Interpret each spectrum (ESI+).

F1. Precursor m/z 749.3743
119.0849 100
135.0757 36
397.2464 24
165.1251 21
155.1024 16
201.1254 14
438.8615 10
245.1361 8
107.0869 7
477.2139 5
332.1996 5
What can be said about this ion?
Fragments with one fitting formula: 107.0869 C8H11+. Eluted at 25.1 min.

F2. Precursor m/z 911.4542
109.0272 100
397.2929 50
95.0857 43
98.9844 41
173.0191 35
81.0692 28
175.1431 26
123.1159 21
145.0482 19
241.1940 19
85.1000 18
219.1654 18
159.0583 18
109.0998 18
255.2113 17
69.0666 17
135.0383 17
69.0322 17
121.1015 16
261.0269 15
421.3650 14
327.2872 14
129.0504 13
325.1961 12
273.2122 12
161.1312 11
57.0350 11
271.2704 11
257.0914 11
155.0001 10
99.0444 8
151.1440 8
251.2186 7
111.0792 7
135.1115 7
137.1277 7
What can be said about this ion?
Fragments with one fitting formula: 121.1015 C9H13+, 85.1000 C6H13+, 57.0350 C3H5O+. Eluted at 25.1 min.

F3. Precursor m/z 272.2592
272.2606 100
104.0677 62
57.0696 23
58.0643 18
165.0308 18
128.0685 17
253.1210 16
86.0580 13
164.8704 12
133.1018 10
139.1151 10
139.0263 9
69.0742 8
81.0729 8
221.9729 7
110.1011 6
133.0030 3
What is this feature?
Tentative composition C16H34NO2+. Eluted at 25.2 min.

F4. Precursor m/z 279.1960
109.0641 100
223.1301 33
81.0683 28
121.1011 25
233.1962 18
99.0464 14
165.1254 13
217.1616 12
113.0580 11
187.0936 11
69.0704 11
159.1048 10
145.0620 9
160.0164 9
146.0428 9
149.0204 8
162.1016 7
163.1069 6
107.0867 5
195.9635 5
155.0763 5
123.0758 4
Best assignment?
Tentative composition C17H27O3+. (p = 0.76). Eluted at 25.2 min.
Assigned peaks: 69.0704 = C5H9+; 81.0683 = C6H9+; 107.0867 = C8H11+; 109.0641 = C7H9O+; 113.0580 = C6H9O2+; 121.1011 = C9H13+; 165.1254 = C11H17O+; 223.1301 = C13H19O3+

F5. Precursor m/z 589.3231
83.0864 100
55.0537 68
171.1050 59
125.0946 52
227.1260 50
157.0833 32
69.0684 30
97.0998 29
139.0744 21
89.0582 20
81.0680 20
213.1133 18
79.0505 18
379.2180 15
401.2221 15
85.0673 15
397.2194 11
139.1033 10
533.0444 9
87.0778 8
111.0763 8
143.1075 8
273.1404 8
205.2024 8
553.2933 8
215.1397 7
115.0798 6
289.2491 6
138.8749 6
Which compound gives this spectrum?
Fragments with one fitting formula: 97.0998 C7H13+, 89.0582 C4H9O2+, 83.0864 C6H11+, 69.0684 C5H9+, 55.0537 C4H7+. Often a marker: 89.0582 (polyethylene glycol unit); isomers are possible. Eluted at 25.3 min.

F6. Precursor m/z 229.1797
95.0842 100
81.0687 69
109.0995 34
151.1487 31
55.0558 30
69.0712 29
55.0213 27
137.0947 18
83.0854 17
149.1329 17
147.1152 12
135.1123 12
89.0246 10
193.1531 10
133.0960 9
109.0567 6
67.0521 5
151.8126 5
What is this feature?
C13H25O3+; most likely C13H24O3 as [M+H]+. No structure assigned. (p = 0.70). Eluted at 25.4 min.
Assigned peaks: 55.0558 = C4H7+; 69.0712 = C5H9+; 81.0687 = C6H9+; 83.0854 = C6H11+; 89.0246 = C3H5O3+; 95.0842 = C7H11+; 109.0995 = C8H13+; 147.1152 = C11H15+; 149.1329 = C11H17+; 151.1487 = C11H19+

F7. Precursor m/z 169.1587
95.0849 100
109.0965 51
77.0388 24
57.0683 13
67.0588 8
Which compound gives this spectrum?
C11H21O+; most likely C11H20O as [M+H]+. No structure assigned. (p = 0.87). Eluted at 25.4 min.
Assigned peaks: 57.0683 = C4H9+; 95.0849 = C7H11+
Possible structures for C11H20O [M+H]+ (probability): 0.42 undec-7-en-2-one, CCCC=CCCCCC(C)=O; 0.06 5-ethenylnon-1-en-5-ol, C=CCCC(O)(C=C)CCCC; 0.52 none of these

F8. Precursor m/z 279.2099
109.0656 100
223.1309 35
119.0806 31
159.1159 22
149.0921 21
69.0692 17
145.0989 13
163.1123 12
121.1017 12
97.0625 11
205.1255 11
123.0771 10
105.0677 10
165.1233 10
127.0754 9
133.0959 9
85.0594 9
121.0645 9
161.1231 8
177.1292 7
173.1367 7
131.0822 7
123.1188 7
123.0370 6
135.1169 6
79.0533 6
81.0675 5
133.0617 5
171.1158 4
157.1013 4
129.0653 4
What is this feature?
Fragments with one fitting formula: 121.1017 C9H13+, 69.0692 C5H9+. Eluted at 25.5 min.

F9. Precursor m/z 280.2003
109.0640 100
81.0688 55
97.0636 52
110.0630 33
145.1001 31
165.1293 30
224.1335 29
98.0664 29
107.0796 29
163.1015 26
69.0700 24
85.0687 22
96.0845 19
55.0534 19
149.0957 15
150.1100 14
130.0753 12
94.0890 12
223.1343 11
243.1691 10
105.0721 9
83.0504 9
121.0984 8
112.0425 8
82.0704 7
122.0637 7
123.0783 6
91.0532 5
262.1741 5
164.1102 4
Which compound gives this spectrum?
Tentative composition C17H27O3+. The selected precursor is its M+1 isotope peak. (p = 0.81). Eluted at 25.6 min.

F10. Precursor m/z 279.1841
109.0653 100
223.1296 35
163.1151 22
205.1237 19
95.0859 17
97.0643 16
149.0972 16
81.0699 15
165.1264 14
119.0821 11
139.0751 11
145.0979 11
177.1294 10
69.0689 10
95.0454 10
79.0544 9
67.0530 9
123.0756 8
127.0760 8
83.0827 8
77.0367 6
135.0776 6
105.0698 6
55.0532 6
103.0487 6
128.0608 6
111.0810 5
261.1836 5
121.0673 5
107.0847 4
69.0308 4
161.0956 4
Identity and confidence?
Fragments with one fitting formula: 103.0487 C3H7N2O2+, 95.0859 C7H11+, 69.0689 C5H9+, 55.0532 C4H7+. Eluted at 25.6 min.

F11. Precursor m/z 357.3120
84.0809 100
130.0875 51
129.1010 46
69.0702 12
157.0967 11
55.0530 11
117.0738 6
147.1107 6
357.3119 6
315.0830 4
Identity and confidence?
C20H41N2O3+; most likely C20H40N2O3 as [M+H]+. No structure assigned. (p = 0.96). Eluted at 25.6 min.
Assigned peaks: 55.0530 = C4H7+; 69.0702 = C5H9+; 84.0809 = C5H10N+; 129.1010 = C6H13N2O+; 130.0875 = C6H12NO2+; 147.1107 = C6H15N2O2+; 157.0967 = C7H13N2O2+; 357.3119 = C20H41N2O3+ (precursor)
Possible structures for C20H40N2O3 [M+H]+ (probability): 0.13 N6-myristoyl lysine, CCCCCCCCCCCCCC(=O)NCCCCC(N)C(=O)O; 0.13 Lys-C14:0, CCCCCCCCCCCCCC(=O)NC(CCCCN)C(=O)O; 0.74 none of these

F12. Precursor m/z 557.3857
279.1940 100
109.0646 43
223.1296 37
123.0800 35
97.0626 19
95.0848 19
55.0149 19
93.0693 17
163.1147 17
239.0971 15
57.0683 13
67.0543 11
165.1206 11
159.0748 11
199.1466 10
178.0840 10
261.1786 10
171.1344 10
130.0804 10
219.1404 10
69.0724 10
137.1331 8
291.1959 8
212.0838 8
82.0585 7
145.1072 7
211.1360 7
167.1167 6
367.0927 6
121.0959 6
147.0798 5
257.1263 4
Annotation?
Possibly a dimer of the ion at 279.1940. Fragments with one fitting formula: 137.1331 C10H17+, 57.0683 C4H9+. Eluted at 25.7 min.

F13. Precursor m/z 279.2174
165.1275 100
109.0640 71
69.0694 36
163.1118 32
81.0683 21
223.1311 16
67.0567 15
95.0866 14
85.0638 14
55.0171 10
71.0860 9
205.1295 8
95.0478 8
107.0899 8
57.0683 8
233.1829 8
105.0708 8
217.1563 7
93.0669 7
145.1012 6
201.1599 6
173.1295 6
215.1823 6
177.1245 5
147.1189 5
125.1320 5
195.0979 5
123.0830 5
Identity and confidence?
Formula candidates: C14H31O5+ (73% of fragment height); C15H27N4O+ (77% of fragment height). If right, neutral C14H30O5, [M+H]+. Assuming C14H31O5+: assigned ions: 165.1275 C11H17O+, 163.1118 C11H15O+, 145.1012 C11H13+, 125.1320 C9H17+, 109.0640 C7H9O+, 105.0708 C8H9+, 95.0866 C7H11+, 95.0478 C6H7O+, 85.0638 C5H9O+, 81.0683 C6H9+, 71.0860 C5H11+, 69.0694 C5H9+, 57.0683 C4H9+, 55.0171 C3H3O+. Eluted at 25.7 min.

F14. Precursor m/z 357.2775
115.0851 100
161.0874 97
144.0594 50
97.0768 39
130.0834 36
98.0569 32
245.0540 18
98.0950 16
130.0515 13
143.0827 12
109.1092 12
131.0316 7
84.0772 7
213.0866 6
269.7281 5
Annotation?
Fragments with one fitting formula: 115.0851 C5H11N2O+, 98.0950 C6H12N+, 97.0768 C5H9N2+. Eluted at 25.8 min.

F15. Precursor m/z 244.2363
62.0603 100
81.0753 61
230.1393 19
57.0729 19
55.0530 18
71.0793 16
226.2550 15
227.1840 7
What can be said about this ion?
Fragments with one fitting formula: 62.0603 C2H8NO+, 55.0530 C4H7+. Eluted at 25.8 min.

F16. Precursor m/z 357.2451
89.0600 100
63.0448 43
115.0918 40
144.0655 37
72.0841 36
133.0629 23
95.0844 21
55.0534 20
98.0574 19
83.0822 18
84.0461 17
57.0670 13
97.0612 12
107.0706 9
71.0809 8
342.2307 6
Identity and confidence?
Fragments with one fitting formula: 89.0600 C4H9O2+, 84.0461 C4H6NO+, 63.0448 C2H7O2+, 55.0534 C4H7+. Often a marker: 89.0600 (polyethylene glycol unit), 84.0461 (glutamate or glutamine fragment); isomers are possible. Eluted at 25.8 min.

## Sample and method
Species: Streptomyces sp.
Acquired on: 6530A Q-TOF LC/MS
Preparation in this study: Bacterial extracts at 300 ng/uL, 2 uL injection, reverse phase C18 LC, positive electrospray ionization on an Agilent 6530A Q-TOF.
Latitude and longitude as deposited: 18.06 N, 89.48 W
Strain: KL111A
Dataset: Mexican Actinobacterial Isolates
Tags: Streptomyces, Nocardia, Natural products
